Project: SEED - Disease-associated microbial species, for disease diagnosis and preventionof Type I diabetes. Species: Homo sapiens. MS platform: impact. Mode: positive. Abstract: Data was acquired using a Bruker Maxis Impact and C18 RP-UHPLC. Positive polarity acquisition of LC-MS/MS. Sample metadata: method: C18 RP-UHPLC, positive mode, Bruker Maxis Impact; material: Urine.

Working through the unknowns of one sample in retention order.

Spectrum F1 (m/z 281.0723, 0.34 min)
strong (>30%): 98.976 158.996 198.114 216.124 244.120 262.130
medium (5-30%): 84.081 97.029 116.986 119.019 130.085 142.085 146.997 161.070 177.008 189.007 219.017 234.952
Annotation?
Losses from the precursor: C6H10O5 to 119.019. Fragments with one fitting formula: 84.081 C5H10N+. No confident formula. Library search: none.

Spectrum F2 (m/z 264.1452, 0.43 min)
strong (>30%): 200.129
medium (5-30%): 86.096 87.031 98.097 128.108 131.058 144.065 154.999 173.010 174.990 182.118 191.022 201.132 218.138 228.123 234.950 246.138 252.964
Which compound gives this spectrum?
C11H22NO6+; most likely C11H21NO6 as [M+H]+. No structure assigned. Estimated probability 0.81.
Assigned peaks: 86.096: C5H12N+; 98.097: C6H12N+; 128.108: C7H14NO+; 144.065: C6H10NO3+; 182.118: C10H16NO2+; 200.129: C10H18NO3+; 218.138: C10H20NO4+; 228.123: C11H18NO4+

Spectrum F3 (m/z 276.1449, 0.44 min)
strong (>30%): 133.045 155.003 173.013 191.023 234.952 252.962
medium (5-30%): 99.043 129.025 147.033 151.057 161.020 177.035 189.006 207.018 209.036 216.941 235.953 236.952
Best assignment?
Reads as calcium adduct ion (CaC7H25N4O3Na+). Estimated probability 0.61.
